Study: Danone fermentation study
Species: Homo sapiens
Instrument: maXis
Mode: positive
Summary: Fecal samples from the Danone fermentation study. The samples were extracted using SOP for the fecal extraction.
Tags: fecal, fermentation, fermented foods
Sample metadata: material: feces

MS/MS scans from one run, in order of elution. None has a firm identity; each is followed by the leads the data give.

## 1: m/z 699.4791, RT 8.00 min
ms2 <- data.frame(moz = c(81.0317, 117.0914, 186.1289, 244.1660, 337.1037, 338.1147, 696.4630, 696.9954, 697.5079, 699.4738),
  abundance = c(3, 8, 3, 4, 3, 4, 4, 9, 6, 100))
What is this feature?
Low-mass fragments fit 117.0914 C6H13O2+. No formula scored well. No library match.

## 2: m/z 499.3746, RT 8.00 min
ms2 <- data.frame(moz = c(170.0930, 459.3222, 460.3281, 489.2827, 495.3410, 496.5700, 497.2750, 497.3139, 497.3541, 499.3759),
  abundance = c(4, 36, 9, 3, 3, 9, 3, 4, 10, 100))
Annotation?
Tentative composition C30H52NaO4+. A better scan would help confirm this.

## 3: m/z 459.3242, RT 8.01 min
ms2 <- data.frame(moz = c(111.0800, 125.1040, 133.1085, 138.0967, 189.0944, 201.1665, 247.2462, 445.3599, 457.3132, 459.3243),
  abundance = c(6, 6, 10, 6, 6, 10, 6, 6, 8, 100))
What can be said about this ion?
Tentative composition C30H44NaO2+. This ion alone may not settle the call.

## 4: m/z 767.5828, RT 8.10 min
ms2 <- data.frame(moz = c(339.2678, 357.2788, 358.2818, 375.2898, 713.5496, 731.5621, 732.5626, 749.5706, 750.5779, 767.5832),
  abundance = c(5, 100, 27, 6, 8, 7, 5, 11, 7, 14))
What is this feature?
[M+H]+ of C48H78O7; a weak lead is CC(CCC(=O)OC1CCC2(C)C(CCC3C2CC(O)C2(C)C(C(C)CCC(=O)O)CCC32)C1)C1CCC2C3CCC4CC(O)CCC4(C)C3CC(O)C12C or something close to it.
Ranked candidates for C48H78O7 [M+H]+: 0.12 CC(CCC(=O)OC1CCC2(C)C(C1)CC(O)C1C2CCC2(C)C(C(C)CCC(=O)O)CCC12)C1CCC2C3C(O)CC4CC(O)CCC4(C)C3CCC12C; 0.08 CC(CCC(=O)OC1CCC2(C)C(CCC3C2CC(O)C2(C)C(C(C)CCC(=O)O)CCC32)C1)C1CCC2C3CCC4CC(O)CCC4(C)C3CC(O)C12C; 0.03 CC(CCC(=O)O)C1CCC2C3C(O)CC4CC(OC(=O)CCC(C)C5CCC6C7CCC8CC(O)CCC8(C)C7CC(O)C56C)CCC4(C)C3CCC12C; 0.03 CC(CCC(=O)OC1CCC2(C)C(C1)CC(O)C1C2CCC2(C)C(C(C)CCC(=O)O)CCC12)C1CCC2C3CC(O)C4CC(O)CCC4(C)C3CCC12C; 0.03 CC(CCC(=O)OC1CC2CC(O)CCC2(C)C2CCC3(C)C(C(C)CCC(=O)O)CCC3C12)C1CCC2C3C(O)CC4CC(O)CCC4(C)C3CCC12C; 0.71 other
Annotated peaks: 767.5832 = precursor; 749.5706 = C48H77O6+ (loss of H2O); 731.5621 = C48H75O5+ (loss of 2 H2O); 713.5496 = C48H73O4+ (loss of 3 H2O); 375.2898 = C24H39O3+; 357.2788 = C24H37O2+; 339.2678 = C24H35O+

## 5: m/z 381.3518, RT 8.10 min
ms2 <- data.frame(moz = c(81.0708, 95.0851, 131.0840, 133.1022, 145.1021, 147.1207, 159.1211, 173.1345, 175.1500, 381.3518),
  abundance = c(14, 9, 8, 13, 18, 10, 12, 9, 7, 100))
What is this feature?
Ion formula C28H45+; adduct and structure open. A better scan would help confirm this.

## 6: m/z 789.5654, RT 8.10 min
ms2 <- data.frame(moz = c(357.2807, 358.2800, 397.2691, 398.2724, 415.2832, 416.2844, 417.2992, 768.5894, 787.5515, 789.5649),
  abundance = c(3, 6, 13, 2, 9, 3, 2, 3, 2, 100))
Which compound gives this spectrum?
Tentative composition C48H78NaO7+. A better scan would help confirm this.

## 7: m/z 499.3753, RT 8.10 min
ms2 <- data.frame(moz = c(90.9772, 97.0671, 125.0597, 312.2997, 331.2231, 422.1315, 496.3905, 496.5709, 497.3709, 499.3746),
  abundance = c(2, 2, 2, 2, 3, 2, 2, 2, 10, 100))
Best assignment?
Tentative composition C30H52NaO4+. A better scan would help confirm this.

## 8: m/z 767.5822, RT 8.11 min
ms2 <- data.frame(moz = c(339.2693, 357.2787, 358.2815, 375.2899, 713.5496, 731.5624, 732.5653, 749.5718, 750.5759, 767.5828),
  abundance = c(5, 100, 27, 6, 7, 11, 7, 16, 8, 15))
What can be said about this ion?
[M+H]+ of C48H78O7; a weak lead is CC(CCC(=O)OC1CCC2(C)C(CCC3C2CC(O)C2(C)C(C(C)CCC(=O)O)CCC32)C1)C1CCC2C3CCC4CC(O)CCC4(C)C3CC(O)C12C or something close to it. Class: Steroids and steroid derivatives.
Ranked candidates for C48H78O7 [M+H]+: 0.12 CC(CCC(=O)OC1CCC2(C)C(C1)CC(O)C1C2CCC2(C)C(C(C)CCC(=O)O)CCC12)C1CCC2C3C(O)CC4CC(O)CCC4(C)C3CCC12C; 0.08 CC(CCC(=O)OC1CCC2(C)C(CCC3C2CC(O)C2(C)C(C(C)CCC(=O)O)CCC32)C1)C1CCC2C3CCC4CC(O)CCC4(C)C3CC(O)C12C; 0.03 CC(CCC(=O)O)C1CCC2C3C(O)CC4CC(OC(=O)CCC(C)C5CCC6C7CCC8CC(O)CCC8(C)C7CC(O)C56C)CCC4(C)C3CCC12C; 0.03 CC(CCC(=O)OC1CCC2(C)C(C1)CC(O)C1C2CCC2(C)C(C(C)CCC(=O)O)CCC12)C1CCC2C3CC(O)C4CC(O)CCC4(C)C3CCC12C; 0.03 CC(CCC(=O)OC1CC2CC(O)CCC2(C)C2CCC3(C)C(C(C)CCC(=O)O)CCC3C12)C1CCC2C3C(O)CC4CC(O)CCC4(C)C3CCC12C; 0.71 other
Annotated peaks: 767.5828 = precursor; 749.5718 = C48H77O6+ (loss of H2O); 731.5624 = C48H75O5+ (loss of 2 H2O); 713.5496 = C48H73O4+ (loss of 3 H2O); 375.2899 = C24H39O3+; 357.2787 = C24H37O2+

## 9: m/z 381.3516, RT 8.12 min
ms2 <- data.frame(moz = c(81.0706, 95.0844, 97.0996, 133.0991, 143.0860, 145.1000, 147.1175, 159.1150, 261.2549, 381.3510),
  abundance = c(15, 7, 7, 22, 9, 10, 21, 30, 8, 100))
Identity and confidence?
Tentative composition C28H45+.

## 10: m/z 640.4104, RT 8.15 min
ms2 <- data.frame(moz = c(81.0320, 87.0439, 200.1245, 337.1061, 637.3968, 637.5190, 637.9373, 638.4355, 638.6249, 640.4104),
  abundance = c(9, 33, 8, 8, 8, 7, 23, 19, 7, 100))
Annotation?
Low-mass fragments fit 87.0439 C4H7O2+. No formula scored well. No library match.

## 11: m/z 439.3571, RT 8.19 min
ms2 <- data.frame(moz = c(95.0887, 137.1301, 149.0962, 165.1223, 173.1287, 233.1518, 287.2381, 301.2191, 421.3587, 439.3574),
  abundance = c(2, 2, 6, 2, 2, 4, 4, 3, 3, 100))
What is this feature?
Tentative composition C30H47O2+.

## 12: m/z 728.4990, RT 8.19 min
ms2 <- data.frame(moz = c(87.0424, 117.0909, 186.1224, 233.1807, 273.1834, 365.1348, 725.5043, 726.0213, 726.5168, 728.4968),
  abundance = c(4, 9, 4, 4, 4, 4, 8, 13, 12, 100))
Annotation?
Low-mass fragments fit 117.0909 C6H13O2+. No formula scored well. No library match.

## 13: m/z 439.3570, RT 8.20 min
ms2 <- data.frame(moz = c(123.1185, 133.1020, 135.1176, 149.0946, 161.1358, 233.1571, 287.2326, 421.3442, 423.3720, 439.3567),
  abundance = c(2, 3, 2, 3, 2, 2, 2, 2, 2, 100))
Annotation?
Ion formula C30H47O2+; adduct and structure open.

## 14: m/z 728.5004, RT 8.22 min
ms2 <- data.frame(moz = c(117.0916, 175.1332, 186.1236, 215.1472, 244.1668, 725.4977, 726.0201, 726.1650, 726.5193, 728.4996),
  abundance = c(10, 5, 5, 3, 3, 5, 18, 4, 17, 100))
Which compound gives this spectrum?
No formula scored well. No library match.

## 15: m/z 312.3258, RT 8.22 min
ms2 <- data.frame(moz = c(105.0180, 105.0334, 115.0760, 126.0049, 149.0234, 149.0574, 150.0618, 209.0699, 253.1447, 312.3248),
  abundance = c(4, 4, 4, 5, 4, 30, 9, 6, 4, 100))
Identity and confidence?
Tentative composition C20H42NO+. A better scan would help confirm this.

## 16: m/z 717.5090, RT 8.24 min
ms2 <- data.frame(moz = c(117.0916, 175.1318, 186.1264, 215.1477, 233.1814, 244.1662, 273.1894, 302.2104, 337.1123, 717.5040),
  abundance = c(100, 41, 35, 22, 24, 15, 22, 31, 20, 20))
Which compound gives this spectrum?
No formula scored well. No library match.

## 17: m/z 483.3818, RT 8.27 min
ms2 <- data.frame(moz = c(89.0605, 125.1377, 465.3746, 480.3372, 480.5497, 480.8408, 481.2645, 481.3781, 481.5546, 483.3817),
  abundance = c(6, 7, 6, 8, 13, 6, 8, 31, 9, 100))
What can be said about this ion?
Tentative composition C32H51O3+. A better scan would help confirm this.

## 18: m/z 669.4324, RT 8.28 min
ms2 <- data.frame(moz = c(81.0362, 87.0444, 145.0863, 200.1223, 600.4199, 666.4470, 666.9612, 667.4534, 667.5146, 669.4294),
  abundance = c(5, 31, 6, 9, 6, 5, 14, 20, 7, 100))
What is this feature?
Low-mass fragments fit 145.0863 C7H13O3+, 87.0444 C4H7O2+. No formula scored well. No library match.

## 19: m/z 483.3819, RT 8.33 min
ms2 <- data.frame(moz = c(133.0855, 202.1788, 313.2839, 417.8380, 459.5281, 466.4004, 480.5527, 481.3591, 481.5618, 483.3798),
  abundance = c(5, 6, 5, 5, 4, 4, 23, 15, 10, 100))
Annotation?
Low-mass fragments fit 133.0855 C6H13O3+. No formula scored well. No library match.

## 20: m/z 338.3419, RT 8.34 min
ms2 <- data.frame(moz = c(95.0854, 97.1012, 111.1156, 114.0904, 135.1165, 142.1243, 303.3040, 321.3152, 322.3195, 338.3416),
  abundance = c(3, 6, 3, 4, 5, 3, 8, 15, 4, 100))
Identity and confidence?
Tentatively the lipid FA 22:1 amide (C22H43NO, [M+H]+).
Annotated peaks: 338.3416 = precursor; 321.3152 = C22H41O+ (loss of NH3); 303.3040 = C22H39+ (loss of H2O + NH3); 135.1165 = C10H15+; 114.0904 = C6H12NO+; 97.1012 = C7H13+; 95.0854 = C7H11+

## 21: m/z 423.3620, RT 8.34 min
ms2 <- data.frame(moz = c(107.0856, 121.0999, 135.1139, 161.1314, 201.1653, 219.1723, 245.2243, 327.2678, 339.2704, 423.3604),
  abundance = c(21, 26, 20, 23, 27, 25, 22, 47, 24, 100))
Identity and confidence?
Ion formula C30H47O+; adduct and structure open. A better scan would help confirm this.

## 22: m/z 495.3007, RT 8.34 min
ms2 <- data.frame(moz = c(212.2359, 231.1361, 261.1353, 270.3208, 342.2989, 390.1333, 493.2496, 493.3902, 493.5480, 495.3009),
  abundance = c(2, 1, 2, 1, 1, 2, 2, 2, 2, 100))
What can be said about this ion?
Ion formula C29H45NaO3P+; adduct and structure open. This ion alone may not settle the call.

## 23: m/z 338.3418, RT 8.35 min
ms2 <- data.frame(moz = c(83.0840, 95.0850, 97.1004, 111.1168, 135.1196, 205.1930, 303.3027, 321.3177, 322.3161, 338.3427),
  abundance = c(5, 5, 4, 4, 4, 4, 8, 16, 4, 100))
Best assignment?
Ion formula C22H44NO+; adduct and structure open.

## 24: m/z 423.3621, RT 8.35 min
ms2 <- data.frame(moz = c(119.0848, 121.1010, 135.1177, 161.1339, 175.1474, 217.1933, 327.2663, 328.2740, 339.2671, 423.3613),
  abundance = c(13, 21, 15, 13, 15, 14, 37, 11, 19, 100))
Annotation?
Ion C30H47O+, likely [M+H]+ of C30H46O; structure open.

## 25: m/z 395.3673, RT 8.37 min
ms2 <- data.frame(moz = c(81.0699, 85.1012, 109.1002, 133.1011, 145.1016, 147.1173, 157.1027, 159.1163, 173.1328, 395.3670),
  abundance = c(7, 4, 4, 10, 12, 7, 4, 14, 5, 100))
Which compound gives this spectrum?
Tentative composition C29H47+.
Ranked candidates: 0.19 Ikshusterol, CCC(CCC(C)C1CCC2C3C(O)C=C4CC(O)CCC4(C)C3CCC12C)C(C)C as [M+H-2H2O]+; 0.04 Stigmast-4-ene-3,6-diol, CCC(CCC(C)C1CCC2C3CC(O)C4=CC(O)CCC4(C)C3CCC12C)C(C)C as [M+H-2H2O]+; 0.04 CCC(CCC(C)C1CCC2C3C=CC4=CC=CCC4(C)C3CCC12C)C(C)C as [M+H]+; 0.73 other
Annotated peaks: 395.3670 = precursor; 173.1328 = C13H17+; 159.1163 = C12H15+; 147.1173 = C11H15+; 145.1016 = C11H13+; 133.1011 = C10H13+; 109.1002 = C8H13+; 85.1012 = C6H13+; 81.0699 = C6H9+

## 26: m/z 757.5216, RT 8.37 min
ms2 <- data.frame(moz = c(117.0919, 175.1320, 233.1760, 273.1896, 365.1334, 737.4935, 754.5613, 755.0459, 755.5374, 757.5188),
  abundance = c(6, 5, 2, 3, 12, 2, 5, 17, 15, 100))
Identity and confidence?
Tentative composition C41H75NO9P+. The selected precursor is its M+1 isotope peak.

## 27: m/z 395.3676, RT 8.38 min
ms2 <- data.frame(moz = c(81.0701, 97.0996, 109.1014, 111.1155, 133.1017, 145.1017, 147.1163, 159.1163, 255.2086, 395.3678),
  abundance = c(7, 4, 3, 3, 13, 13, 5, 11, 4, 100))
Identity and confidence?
Tentative composition C29H47+. Class: Steroids and steroid derivatives.
Ranked candidates: 0.19 Ikshusterol, CCC(CCC(C)C1CCC2C3C(O)C=C4CC(O)CCC4(C)C3CCC12C)C(C)C as [M+H-2H2O]+; 0.04 Stigmast-4-ene-3,6-diol, CCC(CCC(C)C1CCC2C3CC(O)C4=CC(O)CCC4(C)C3CCC12C)C(C)C as [M+H-2H2O]+; 0.04 CCC(CCC(C)C1CCC2C3C=CC4=CC=CCC4(C)C3CCC12C)C(C)C as [M+H]+; 0.73 other
Annotated peaks: 395.3678 = precursor; 159.1163 = C12H15+; 147.1163 = C11H15+; 145.1017 = C11H13+; 133.1017 = C10H13+; 109.1014 = C8H13+; 81.0701 = C6H9+

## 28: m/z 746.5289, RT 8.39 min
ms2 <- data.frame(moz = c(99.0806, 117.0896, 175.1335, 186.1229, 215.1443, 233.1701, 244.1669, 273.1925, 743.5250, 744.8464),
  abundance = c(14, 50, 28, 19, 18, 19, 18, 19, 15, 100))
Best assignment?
Low-mass fragments fit 99.0806 C6H11O+. No formula scored well. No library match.

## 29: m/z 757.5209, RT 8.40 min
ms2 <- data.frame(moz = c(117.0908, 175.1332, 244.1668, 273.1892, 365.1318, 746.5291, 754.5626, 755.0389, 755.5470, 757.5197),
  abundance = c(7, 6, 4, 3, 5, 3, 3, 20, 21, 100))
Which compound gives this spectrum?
Tentative composition C41H75NO9P+. The selected precursor is its M+1 isotope peak.

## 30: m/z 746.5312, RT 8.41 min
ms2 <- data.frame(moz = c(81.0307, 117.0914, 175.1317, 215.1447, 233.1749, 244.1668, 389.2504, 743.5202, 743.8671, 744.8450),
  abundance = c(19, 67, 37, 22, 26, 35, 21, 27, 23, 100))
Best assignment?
Low-mass fragments fit 117.0914 C6H13O2+. No formula scored well. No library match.
